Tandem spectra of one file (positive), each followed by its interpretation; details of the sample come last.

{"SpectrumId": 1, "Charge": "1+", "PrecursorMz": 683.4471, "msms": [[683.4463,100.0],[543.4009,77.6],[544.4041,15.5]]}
Formula: undetermined. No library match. Observed at 7.5 min.

{"SpectrumId": 2, "Charge": "1+", "PrecursorMz": 624.4823, "msms": [[315.1923,100.0],[277.2156,48.4,"C18H29O2+"],[607.3973,36.4],[333.2028,29.1],[95.0854,23.4,"C7H11+"],[81.0697,23.1,"C6H9+"],[109.1010,20.5,"C8H13+"],[313.1774,20.2],[93.0697,19.1,"C7H9+"],[107.0854,18.4,"C8H11+"],[67.0542,18.1,"C5H7+"],[135.1166,17.7,"C10H15+"],[121.1010,17.5],[331.1872,16.8],[133.1009,13.7],[173.1166,13.7,"C9H17O3+"],[293.2105,12.5,"C18H29O3+"],[149.1322,12.4,"C11H17+"],[189.1116,11.9,"C9H17O4+"],[83.0854,11.8,"C6H11+"],[606.3834,11.5],[69.0698,11.4,"C5H9+"]]}
Tentative composition C36H66NO7+. Another ion of the same compound would help confirm this. Observed at 7.5 min.

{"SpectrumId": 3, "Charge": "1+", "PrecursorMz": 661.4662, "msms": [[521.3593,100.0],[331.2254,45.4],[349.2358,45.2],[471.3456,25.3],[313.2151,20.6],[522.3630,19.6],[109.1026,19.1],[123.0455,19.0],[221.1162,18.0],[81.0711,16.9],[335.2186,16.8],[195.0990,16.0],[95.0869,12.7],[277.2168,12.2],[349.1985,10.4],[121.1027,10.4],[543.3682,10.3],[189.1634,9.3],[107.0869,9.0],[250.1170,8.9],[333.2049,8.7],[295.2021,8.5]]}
Tentative composition C39H65O8+. Another ion of the same compound would help confirm this. Observed at 7.5 min.

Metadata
Sample origin: Alternaria
Mass spectrometer: Q Exactive
Study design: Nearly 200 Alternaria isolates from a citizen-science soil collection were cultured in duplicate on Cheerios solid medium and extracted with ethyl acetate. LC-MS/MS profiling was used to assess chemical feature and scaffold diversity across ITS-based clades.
Time: 3 weeks
Method: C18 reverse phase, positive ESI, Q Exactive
Extract: ethyl acetate
Material: fungal culture extract
Data set: Chemical and Genetic Fungal Diversity
